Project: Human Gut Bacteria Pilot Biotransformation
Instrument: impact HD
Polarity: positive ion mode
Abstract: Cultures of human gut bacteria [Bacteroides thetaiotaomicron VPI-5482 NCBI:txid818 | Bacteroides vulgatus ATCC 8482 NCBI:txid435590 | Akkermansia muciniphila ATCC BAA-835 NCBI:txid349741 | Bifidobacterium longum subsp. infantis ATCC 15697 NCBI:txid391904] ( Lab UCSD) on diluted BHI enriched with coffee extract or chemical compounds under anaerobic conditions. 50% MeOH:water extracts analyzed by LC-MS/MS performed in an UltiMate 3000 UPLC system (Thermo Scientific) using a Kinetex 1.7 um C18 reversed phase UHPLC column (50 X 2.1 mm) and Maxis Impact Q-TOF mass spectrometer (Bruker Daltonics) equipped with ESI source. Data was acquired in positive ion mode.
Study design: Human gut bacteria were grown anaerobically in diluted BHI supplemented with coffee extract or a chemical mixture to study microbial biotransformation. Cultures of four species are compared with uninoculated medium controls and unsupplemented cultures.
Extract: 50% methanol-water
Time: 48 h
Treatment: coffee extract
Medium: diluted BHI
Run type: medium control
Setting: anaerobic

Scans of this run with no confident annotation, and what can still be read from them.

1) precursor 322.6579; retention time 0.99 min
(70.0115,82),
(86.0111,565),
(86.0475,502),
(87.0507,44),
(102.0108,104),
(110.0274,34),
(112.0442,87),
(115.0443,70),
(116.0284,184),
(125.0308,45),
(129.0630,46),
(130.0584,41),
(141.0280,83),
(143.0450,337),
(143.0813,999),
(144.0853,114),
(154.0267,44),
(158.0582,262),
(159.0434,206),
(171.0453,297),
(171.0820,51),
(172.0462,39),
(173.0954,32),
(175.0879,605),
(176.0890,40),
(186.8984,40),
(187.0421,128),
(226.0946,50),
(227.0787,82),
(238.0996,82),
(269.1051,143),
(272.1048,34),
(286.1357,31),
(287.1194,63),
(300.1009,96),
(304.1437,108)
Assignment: Unknown.

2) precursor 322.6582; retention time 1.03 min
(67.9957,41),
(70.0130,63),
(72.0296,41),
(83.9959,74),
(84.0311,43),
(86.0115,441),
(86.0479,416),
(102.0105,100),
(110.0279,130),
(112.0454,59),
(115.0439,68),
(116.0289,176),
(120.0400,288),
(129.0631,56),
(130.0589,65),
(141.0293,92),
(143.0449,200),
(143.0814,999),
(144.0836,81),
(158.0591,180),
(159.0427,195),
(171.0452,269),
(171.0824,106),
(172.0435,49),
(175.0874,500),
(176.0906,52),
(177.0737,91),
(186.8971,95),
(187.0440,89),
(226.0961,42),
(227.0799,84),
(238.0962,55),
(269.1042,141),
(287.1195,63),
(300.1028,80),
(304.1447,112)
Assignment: No confident match or formula.

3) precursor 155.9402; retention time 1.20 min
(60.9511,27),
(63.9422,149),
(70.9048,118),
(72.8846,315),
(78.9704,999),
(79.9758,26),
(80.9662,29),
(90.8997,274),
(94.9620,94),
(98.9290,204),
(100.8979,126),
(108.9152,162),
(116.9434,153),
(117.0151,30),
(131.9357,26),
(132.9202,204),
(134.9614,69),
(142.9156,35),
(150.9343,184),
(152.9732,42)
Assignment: Likely inorganic or metal-containing ion. Confidence 0.80.
